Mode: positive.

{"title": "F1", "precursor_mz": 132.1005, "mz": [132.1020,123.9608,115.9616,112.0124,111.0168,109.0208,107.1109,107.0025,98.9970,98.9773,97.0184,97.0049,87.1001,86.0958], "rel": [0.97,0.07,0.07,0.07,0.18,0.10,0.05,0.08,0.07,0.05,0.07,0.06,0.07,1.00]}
[M+H]+ of C6H13NO2; a weak lead is Leucine, CC(C)CC(N)C(=O)O or something close to it. Likely class: Carboxylic acids and derivatives. A better scan would help confirm this. Eluted at 10.8 min.
Structure candidates for C6H13NO2 [M+H]+, most likely first: 56% Leucine, CC(C)CC(N)C(=O)O; 7% Isoleucine, CCC(C)C(N)C(=O)O; 37% other

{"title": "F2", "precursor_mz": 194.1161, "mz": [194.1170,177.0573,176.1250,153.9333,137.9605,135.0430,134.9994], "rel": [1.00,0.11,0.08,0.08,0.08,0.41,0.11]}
Best ion formula, uncertain: C11H16NO2+. Eluted at 10.8 min.

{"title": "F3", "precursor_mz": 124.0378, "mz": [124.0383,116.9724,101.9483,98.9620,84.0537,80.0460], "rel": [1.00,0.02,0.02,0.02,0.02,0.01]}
Best ion formula, uncertain: C6H6NO2+. A better scan would help confirm this. Eluted at 10.8 min.

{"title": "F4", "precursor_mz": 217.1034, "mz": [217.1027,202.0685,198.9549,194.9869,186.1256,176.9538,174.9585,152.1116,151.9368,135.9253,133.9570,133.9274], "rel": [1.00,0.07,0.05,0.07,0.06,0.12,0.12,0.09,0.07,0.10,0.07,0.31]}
Reads as inorganic or metal-containing ion. A better scan would help confirm this. Eluted at 10.8 min.

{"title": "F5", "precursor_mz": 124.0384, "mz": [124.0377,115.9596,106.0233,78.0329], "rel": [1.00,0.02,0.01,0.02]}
Best ion formula, uncertain: C6H6NO2+. Eluted at 10.8 min.

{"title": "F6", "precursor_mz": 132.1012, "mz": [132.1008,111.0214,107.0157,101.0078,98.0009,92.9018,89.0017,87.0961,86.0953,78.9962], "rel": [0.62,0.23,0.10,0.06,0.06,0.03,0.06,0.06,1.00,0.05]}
Likely formula C6H13NO2 ([M+H]+, ion C6H14NO2+). Likely class: Carboxylic acids and derivatives. A better scan would help confirm this. Eluted at 10.8 min.
Structure candidates for C6H13NO2 [M+H]+, most likely first: 45% Leucine, CC(C)CC(N)C(=O)O; 9% Isoleucine, CCC(C)C(N)C(=O)O; 46% other

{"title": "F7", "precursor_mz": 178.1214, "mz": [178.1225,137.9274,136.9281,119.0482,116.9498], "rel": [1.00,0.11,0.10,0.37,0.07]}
Best ion formula, uncertain: C11H16NO+. Eluted at 10.8 min.

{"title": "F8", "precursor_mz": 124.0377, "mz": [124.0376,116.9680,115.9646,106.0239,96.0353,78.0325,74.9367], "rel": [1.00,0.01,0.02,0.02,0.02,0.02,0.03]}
Ion formula C6H6NO2+; adduct and structure open. A better scan would help confirm this. Eluted at 10.8 min.

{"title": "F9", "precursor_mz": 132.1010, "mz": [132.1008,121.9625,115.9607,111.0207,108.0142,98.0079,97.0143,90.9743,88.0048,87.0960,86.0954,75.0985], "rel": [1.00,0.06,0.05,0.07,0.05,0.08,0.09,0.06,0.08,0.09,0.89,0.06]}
[M+H]+ of C6H13NO2; a weak lead is Leucine, CC(C)CC(N)C(=O)O or something close to it. Likely class: Carboxylic acids and derivatives. A better scan would help confirm this. Eluted at 10.8 min.
Structure candidates for C6H13NO2 [M+H]+, most likely first: 55% Leucine, CC(C)CC(N)C(=O)O; 10% Isoleucine, CCC(C)C(N)C(=O)O; 35% other

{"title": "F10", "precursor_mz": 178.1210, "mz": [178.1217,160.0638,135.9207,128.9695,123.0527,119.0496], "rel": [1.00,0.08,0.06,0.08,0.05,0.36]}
Ion formula C11H16NO+; adduct and structure open. A better scan would help confirm this. Eluted at 10.8 min.

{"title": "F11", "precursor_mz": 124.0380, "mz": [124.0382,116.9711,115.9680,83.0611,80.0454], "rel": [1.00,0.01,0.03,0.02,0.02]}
Best ion formula, uncertain: C6H6NO2+. A better scan would help confirm this. Eluted at 10.8 min.

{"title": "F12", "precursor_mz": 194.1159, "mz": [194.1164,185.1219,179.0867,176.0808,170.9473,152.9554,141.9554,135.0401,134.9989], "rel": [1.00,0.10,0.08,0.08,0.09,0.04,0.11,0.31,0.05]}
Best ion formula, uncertain: C11H16NO2+. A better scan would help confirm this. Eluted at 10.8 min.

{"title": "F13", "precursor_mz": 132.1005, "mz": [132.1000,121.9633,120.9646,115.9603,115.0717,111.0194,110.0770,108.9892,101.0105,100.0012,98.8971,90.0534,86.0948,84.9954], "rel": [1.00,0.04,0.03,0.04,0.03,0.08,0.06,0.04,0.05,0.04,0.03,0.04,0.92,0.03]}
Likely formula C6H13NO2 ([M+H]+, ion C6H14NO2+). Likely class: Carboxylic acids and derivatives. A better scan would help confirm this. Eluted at 10.9 min.
Structure candidates for C6H13NO2 [M+H]+, most likely first: 16% Leucine, CC(C)CC(N)C(=O)O; 3% Isoleucine, CCC(C)C(N)C(=O)O; 81% other

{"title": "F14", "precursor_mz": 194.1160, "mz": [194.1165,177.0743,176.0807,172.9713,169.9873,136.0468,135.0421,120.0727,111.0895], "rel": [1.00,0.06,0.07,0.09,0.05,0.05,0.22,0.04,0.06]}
Ion formula C11H16NO2+; adduct and structure open. A better scan would help confirm this. Eluted at 10.9 min.

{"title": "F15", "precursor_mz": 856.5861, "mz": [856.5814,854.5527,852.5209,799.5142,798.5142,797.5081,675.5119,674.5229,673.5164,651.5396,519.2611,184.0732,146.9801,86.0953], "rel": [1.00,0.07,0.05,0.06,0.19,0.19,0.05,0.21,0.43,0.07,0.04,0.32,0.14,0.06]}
Main product ions: 797.5081 C45H75NaO8P+, 146.9801 C2H5NaO4P+, 86.0953 C5H12N+. A weak lead: PC 40:6, C48H84NO8P, [M+Na]+. Eluted at 10.9 min.

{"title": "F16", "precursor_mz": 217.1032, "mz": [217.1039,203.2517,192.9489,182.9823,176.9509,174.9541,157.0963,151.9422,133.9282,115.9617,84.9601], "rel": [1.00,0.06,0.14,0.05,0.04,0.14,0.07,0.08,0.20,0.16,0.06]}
Reads as inorganic or metal-containing ion. A better scan would help confirm this. Eluted at 10.9 min.

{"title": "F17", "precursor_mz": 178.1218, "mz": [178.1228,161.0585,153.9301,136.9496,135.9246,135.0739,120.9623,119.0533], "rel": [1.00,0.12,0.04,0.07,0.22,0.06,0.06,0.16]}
Ion formula C11H16NO+; adduct and structure open. A better scan would help confirm this. Eluted at 10.9 min.

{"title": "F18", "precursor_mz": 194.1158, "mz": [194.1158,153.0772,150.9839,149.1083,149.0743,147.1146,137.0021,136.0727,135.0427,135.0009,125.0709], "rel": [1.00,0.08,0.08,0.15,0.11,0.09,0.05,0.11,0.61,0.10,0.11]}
Ion formula C11H16NO2+; adduct and structure open. A better scan would help confirm this. Eluted at 10.9 min.

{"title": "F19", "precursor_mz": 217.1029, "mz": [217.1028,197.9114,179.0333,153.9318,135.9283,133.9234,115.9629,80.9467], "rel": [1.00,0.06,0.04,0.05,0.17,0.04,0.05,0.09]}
Reads as inorganic or metal-containing ion. A better scan would help confirm this. Eluted at 10.9 min.

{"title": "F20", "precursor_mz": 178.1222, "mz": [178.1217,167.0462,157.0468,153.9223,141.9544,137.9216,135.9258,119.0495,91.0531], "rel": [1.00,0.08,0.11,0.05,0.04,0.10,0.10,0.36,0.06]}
Ion formula C11H16NO+; adduct and structure open. A better scan would help confirm this. Eluted at 10.9 min.

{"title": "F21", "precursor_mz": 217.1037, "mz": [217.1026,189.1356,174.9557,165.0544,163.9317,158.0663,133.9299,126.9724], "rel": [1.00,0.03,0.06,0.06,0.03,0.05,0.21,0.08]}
Reads as inorganic or metal-containing ion. A better scan would help confirm this. Eluted at 10.9 min.

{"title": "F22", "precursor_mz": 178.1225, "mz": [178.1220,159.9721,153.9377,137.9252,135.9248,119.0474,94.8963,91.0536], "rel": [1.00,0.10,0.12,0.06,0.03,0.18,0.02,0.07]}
Fragment formulas: 119.0474 C8H7O+, 91.0536 C7H7+. Ion formula C11H16NO+; adduct and structure open. Eluted at 10.9 min.

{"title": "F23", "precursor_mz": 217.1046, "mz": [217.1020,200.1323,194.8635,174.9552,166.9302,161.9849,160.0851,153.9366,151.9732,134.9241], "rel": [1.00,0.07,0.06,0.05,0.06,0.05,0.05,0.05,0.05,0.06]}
Reads as inorganic or metal-containing ion. A better scan would help confirm this. Eluted at 11.0 min.

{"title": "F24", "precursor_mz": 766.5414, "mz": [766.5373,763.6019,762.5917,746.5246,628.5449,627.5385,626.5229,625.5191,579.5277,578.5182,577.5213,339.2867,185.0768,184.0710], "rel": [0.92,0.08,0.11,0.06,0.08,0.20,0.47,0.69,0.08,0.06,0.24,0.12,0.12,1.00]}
Peaks explained: 625.5191 C41H69O4+, 184.0710 C5H15NO4P+. Best ion formula, uncertain: C43H77NO8P+. Likely class: Glycerophospholipids. Eluted at 11.2 min.

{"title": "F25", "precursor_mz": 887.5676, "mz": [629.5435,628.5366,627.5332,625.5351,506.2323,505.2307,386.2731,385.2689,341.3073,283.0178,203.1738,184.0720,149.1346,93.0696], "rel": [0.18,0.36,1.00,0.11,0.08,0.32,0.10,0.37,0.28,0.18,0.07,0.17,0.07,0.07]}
Main product ions: 627.5332 C41H71O4+, 283.0178 C8H12O9P+, 93.0696 C7H9+. A weak lead: PI 38:4, C47H83O13P, [M+H]+. Eluted at 11.3 min.

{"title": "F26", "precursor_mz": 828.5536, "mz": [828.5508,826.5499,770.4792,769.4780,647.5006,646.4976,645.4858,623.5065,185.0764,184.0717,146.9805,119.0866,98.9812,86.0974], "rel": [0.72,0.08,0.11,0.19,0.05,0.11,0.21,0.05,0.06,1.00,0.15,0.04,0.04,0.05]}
Main product ions: 769.4780 C43H71NaO8P+, 146.9805 C2H5NaO4P+. Best ion formula, uncertain: C46H80NNaO8P+. Likely class: Glycerophospholipids. Eluted at 11.3 min.

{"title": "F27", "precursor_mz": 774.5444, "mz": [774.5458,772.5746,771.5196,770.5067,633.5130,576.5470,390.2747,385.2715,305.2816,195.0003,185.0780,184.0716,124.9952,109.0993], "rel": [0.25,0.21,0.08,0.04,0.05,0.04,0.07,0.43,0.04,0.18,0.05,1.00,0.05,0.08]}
Best ion formula, uncertain: C45H77NO7P+. Likely class: Glycerophospholipids. Eluted at 11.3 min.

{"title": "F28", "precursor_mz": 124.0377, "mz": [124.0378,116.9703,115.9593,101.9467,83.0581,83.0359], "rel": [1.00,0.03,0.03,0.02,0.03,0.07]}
Ion formula C6H6NO2+; adduct and structure open. A better scan would help confirm this. Eluted at 11.4 min.

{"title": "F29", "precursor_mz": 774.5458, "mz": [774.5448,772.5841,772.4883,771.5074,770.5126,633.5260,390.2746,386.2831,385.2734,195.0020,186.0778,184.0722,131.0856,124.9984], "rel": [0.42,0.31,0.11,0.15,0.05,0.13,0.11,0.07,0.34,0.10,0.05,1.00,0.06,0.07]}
Main product ions: 386.2831 C28H36N+, 195.0020 C5H8O6P+, 184.0722 C5H15NO4P+, 124.9984 C2H6O4P+. Best ion formula, uncertain: C45H77NO7P+. Likely class: Glycerophospholipids. Eluted at 11.4 min.

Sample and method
Organism: Mus musculus
Instrument: maXis
Project: CalTech murine model autism study
